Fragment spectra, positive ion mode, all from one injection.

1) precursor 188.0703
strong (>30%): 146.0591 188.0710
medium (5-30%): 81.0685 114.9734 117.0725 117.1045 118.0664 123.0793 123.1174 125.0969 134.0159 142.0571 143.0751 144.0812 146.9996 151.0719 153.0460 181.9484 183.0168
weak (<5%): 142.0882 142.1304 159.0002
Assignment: Ion formula probably C11H10NO2+. RT = 0.9 min

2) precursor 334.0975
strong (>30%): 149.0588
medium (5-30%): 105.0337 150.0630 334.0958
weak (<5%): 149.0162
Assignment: No annotation. RT = 1.3 min

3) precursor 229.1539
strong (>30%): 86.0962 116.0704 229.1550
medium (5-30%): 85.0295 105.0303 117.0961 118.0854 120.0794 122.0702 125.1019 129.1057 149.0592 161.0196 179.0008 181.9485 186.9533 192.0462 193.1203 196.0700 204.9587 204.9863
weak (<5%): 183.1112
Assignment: Ion C11H21N2O3+, likely [M+H]+ of C11H20N2O3; structure open. Class: Carboxylic acids and derivatives. RT = 0.8 min.
Candidates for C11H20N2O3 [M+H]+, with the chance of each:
H-Ile-Pro-OH, CCC(C)C(N)C(=O)N1CCCC1C(=O)O: 0.21
Leucylproline, CC(C)CC(N)C(=O)N1CCCC1C(=O)O: 0.09
none of these: 0.70
Peaks:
229.1550 = precursor
183.1112 = C9H15N2O2+ loss of C2H6O
120.0794 = C8H10N+
118.0854 = C5H12NO2+
116.0704 = C5H10NO2+
105.0303 = C2H5N2O3+
86.0962 = C5H12N+
85.0295 = C4H5O2+

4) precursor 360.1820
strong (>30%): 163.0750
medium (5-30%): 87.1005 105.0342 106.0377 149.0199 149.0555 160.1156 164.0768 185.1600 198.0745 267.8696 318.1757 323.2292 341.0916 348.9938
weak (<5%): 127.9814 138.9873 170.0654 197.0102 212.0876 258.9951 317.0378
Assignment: Ion formula probably C20H26NO5+. RT = 0.8 min.
Peaks:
198.0745 = C9H12NO4+
163.0750 = C10H11O2+
105.0342 = C7H5O+

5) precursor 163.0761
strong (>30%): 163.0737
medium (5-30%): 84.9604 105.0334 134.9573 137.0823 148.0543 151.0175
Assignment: Ion formula probably C10H11O2+. RT = 0.8 min

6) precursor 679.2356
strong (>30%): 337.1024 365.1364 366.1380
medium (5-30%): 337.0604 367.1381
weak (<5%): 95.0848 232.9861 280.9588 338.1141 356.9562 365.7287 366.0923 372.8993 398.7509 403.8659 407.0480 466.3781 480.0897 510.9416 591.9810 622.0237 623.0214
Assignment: Formula candidates: C29H44O16P+, score 0.10. RT = 1.5 min

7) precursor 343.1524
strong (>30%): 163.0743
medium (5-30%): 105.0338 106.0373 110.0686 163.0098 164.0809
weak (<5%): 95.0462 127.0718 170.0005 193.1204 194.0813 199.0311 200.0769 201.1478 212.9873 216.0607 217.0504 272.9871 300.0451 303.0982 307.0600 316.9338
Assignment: [M+H]+ of C20H22O5; a weak lead is Di(propylene glycol) dibenzoate, CC(COCC(C)OC(=O)c1ccccc1)OC(=O)c1ccccc1 or something close to it. A better scan would help confirm this. RT = 1.2 min.
Candidates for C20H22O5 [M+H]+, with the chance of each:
Di(propylene glycol) dibenzoate, CC(COCC(C)OC(=O)c1ccccc1)OC(=O)c1ccccc1: 0.42
2-(2-benzoyloxypropoxy)propyl benzoate, CC(COC(=O)c1ccccc1)OCC(C)OC(=O)c1ccccc1: 0.05
3-(3-benzoyloxypropoxy)propyl benzoate, O=C(OCCCOCCCOC(=O)c1ccccc1)c1ccccc1: 0.04
none of these: 0.49
Peaks:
217.0504 = C12H9O4+
163.0743 = C10H11O2+
105.0338 = C7H5O+

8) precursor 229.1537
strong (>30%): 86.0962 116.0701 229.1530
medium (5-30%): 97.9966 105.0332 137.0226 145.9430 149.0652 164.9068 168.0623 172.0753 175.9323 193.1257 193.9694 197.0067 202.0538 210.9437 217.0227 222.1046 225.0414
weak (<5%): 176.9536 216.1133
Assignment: Ion C11H21N2O3+, likely [M+H]+ of C11H20N2O3; structure open. Class: Carboxylic acids and derivatives. A better scan would help confirm this. RT = 0.8 min.
Candidates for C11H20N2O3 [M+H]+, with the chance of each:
H-Ile-Pro-OH, CCC(C)C(N)C(=O)N1CCCC1C(=O)O: 0.09
Leucylproline, CC(C)CC(N)C(=O)N1CCCC1C(=O)O: 0.07
none of these: 0.84
Peaks:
229.1530 = precursor
116.0701 = C5H10NO2+
105.0332 = C7H5O+
86.0962 = C5H12N+

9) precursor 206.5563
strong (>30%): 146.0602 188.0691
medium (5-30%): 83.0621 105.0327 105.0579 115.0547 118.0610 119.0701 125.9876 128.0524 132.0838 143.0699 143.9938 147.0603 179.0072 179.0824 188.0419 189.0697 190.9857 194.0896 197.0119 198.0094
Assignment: No annotation. RT = 1.1 min

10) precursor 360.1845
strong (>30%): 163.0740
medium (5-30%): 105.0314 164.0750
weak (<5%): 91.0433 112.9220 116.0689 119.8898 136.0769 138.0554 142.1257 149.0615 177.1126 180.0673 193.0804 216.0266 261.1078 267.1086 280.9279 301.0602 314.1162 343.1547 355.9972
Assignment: Ion formula probably C20H26NO5+. A better scan would help confirm this. RT = 0.8 min.
Peaks:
163.0740 = C10H11O2+
138.0554 = C7H8NO2+

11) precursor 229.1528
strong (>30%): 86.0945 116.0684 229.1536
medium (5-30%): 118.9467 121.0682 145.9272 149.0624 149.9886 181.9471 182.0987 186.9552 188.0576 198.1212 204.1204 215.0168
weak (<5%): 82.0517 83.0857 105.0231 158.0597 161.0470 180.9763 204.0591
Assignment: Ion formula probably C11H21N2O3+. A better scan would help confirm this. RT = 0.8 min

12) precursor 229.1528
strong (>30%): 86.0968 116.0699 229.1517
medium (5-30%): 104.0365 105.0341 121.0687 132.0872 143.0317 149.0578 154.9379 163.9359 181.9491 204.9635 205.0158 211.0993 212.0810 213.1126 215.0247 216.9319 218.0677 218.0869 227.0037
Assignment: Small ions: 116.0699 C5H10NO2+, 86.0968 C5H12N+. Possible markers: 86.0968 (leucine or isoleucine immonium). RT = 0.8 min

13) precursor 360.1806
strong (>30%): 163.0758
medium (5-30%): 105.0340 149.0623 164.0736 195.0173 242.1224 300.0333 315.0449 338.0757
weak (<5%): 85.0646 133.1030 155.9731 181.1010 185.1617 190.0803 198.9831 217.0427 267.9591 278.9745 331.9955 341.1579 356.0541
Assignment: [M+NH4]+ of C20H22O5; a weak lead is Di(propylene glycol) dibenzoate, CC(COCC(C)OC(=O)c1ccccc1)OC(=O)c1ccccc1 or something close to it. Class: Benzene and substituted derivatives. A better scan would help confirm this. RT = 0.8 min.
Candidates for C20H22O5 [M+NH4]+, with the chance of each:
Di(propylene glycol) dibenzoate, CC(COCC(C)OC(=O)c1ccccc1)OC(=O)c1ccccc1: 0.42
2-(2-benzoyloxypropoxy)propyl benzoate, CC(COC(=O)c1ccccc1)OCC(C)OC(=O)c1ccccc1: 0.14
2-(1-benzoyloxypropan-2-yloxy)propyl benzoate, CC(COC(=O)c1ccccc1)OC(C)COC(=O)c1ccccc1: 0.09
3-(3-benzoyloxypropoxy)propyl benzoate, O=C(OCCCOCCCOC(=O)c1ccccc1)c1ccccc1: 0.07
none of these: 0.28
Peaks:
163.0758 = C10H11O2+
105.0340 = C7H5O+

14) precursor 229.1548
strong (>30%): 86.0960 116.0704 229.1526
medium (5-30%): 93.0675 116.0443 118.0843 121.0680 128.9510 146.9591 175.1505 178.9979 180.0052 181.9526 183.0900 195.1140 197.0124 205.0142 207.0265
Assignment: Ion C11H21N2O3+, likely [M+H]+ of C11H20N2O3; structure open. Class: Carboxylic acids and derivatives. A better scan would help confirm this. RT = 0.9 min.
Candidates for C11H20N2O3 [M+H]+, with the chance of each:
Leucylproline, CC(C)CC(N)C(=O)N1CCCC1C(=O)O: 0.32
H-Ile-Pro-OH, CCC(C)C(N)C(=O)N1CCCC1C(=O)O: 0.13
none of these: 0.55
Peaks:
229.1526 = precursor
195.1140 = C10H15N2O2+ loss of CH6O
116.0704 = C5H10NO2+
86.0960 = C5H12N+

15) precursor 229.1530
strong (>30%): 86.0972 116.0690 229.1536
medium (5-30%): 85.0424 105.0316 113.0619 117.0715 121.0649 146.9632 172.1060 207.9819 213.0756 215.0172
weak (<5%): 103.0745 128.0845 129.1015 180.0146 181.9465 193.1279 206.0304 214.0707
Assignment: Ion C11H21N2O3+, likely [M+H]+ of C11H20N2O3; structure open. Class: Carboxylic acids and derivatives. A better scan would help confirm this. RT = 0.8 min.
Candidates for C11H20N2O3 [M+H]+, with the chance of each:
H-Ile-Pro-OH, CCC(C)C(N)C(=O)N1CCCC1C(=O)O: 0.14
Leucylproline, CC(C)CC(N)C(=O)N1CCCC1C(=O)O: 0.11
none of these: 0.75
Peaks:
229.1536 = precursor
121.0649 = C8H9O+
116.0690 = C5H10NO2+
86.0972 = C5H12N+

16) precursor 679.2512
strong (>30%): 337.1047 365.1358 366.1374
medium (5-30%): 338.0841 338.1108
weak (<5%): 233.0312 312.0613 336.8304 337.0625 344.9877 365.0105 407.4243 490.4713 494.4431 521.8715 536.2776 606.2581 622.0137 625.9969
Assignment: Formula candidates: C33H44O13P+, score 0.09. RT = 1.2 min

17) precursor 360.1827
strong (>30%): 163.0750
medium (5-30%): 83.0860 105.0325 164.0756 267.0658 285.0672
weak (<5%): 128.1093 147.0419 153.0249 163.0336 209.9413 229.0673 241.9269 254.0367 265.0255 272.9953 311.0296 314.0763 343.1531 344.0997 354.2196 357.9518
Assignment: [M+NH4]+ of C20H22O5; a weak lead is Di(propylene glycol) dibenzoate, CC(COCC(C)OC(=O)c1ccccc1)OC(=O)c1ccccc1 or something close to it. Class: Benzene and substituted derivatives. A better scan would help confirm this. RT = 0.9 min.
Candidates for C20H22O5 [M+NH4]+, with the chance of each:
Di(propylene glycol) dibenzoate, CC(COCC(C)OC(=O)c1ccccc1)OC(=O)c1ccccc1: 0.42
2-(2-benzoyloxypropoxy)propyl benzoate, CC(COC(=O)c1ccccc1)OCC(C)OC(=O)c1ccccc1: 0.14
2-(1-benzoyloxypropan-2-yloxy)propyl benzoate, CC(COC(=O)c1ccccc1)OC(C)COC(=O)c1ccccc1: 0.09
3-(3-benzoyloxypropoxy)propyl benzoate, O=C(OCCCOCCCOC(=O)c1ccccc1)c1ccccc1: 0.07
none of these: 0.28
Peaks:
163.0750 = C10H11O2+
105.0325 = C7H5O+
83.0860 = C6H11+

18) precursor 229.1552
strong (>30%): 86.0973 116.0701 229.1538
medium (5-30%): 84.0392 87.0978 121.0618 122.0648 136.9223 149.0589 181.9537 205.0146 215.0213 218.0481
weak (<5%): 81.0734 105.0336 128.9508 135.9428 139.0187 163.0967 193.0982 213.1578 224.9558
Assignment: Ion C11H21N2O3+, likely [M+H]+ of C11H20N2O3; structure open. Class: Carboxylic acids and derivatives. RT = 0.8 min.
Candidates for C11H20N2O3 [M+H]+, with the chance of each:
H-Ile-Pro-OH, CCC(C)C(N)C(=O)N1CCCC1C(=O)O: 0.11
Leucylproline, CC(C)CC(N)C(=O)N1CCCC1C(=O)O: 0.08
none of these: 0.81
Peaks:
229.1538 = precursor
121.0618 = C3H9N2O3+
116.0701 = C5H10NO2+
105.0336 = C7H5O+
86.0973 = C5H12N+

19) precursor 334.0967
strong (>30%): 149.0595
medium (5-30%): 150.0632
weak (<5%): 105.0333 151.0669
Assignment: No confident match or formula. RT = 1.0 min

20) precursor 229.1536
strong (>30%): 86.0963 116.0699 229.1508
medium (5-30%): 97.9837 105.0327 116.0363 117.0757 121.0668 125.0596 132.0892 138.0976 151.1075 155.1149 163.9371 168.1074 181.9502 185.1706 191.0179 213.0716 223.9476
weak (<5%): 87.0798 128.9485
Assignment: Small ions: 116.0699 C5H10NO2+, 86.0963 C5H12N+. Possible markers: 86.0963 (leucine or isoleucine immonium). RT = 0.9 min

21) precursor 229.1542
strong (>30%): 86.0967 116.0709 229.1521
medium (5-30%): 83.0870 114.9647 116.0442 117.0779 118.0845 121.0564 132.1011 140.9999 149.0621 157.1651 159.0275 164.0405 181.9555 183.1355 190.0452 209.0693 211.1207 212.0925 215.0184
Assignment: Ion C11H21N2O3+, likely [M+H]+ of C11H20N2O3; structure open. Class: Carboxylic acids and derivatives. RT = 0.9 min.
Candidates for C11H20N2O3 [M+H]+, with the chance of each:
H-Ile-Pro-OH, CCC(C)C(N)C(=O)N1CCCC1C(=O)O: 0.15
Leucylproline, CC(C)CC(N)C(=O)N1CCCC1C(=O)O: 0.11
none of these: 0.74
Peaks:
229.1521 = precursor
132.1011 = C6H14NO2+ loss of C5H7NO
116.0709 = C5H10NO2+
86.0967 = C5H12N+
83.0870 = C6H11+

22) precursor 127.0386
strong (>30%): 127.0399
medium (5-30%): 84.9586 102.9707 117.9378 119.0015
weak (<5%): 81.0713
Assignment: Ion formula probably C6H7O3+. A better scan would help confirm this. RT = 0.7 min

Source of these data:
Organism or sample type: Homo sapiens
Mass spectrometer: impact
Study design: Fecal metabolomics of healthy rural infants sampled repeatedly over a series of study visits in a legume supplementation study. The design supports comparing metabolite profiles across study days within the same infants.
This injection: extract: ethanol-water (9:1); clinical group: healthy; time: day 6; material: feces; method: C18 reverse phase, ESI positive, Maxis Impact HD
Project: Malawi Legume Study
Keywords: Stool, metabolomics
